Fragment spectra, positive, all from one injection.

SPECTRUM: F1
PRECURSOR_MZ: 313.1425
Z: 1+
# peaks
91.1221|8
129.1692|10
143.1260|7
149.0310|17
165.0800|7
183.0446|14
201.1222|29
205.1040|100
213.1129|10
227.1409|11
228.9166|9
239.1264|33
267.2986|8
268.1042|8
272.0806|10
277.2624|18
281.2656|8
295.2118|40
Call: Tentative composition C19H21O4+. A better scan would help confirm this. Much of the strong signal is not assigned to this ion. Retention 1.9 min.

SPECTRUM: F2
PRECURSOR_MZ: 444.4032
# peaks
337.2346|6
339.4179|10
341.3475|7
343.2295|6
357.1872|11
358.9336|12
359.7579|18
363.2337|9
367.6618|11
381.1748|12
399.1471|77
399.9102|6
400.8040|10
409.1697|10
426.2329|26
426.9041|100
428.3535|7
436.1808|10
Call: Tentative composition C26H54NO4+. A better scan would help confirm this. Much of the strong signal is not assigned to this ion. Retention 2.0 min.

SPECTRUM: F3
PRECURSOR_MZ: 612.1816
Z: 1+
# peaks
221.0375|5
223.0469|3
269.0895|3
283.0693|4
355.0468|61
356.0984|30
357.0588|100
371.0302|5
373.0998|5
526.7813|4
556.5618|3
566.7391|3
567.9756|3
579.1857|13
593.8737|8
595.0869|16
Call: Likely siloxane background ion. A better scan would help confirm this. Confidence 0.87. Retention 2.0 min.

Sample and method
Organism: Mus musculus
MS platform: LTQ Orbitrap Velos
Run details: treatment: West Nile virus E218A mutant; extract: MPLEx chloroform/methanol, lipid phase; material: brain cortex; strain: C57BL/6J; method: LC-MS/MS lipidomics, positive mode, C18 150 mm; time: 4 days
Dataset: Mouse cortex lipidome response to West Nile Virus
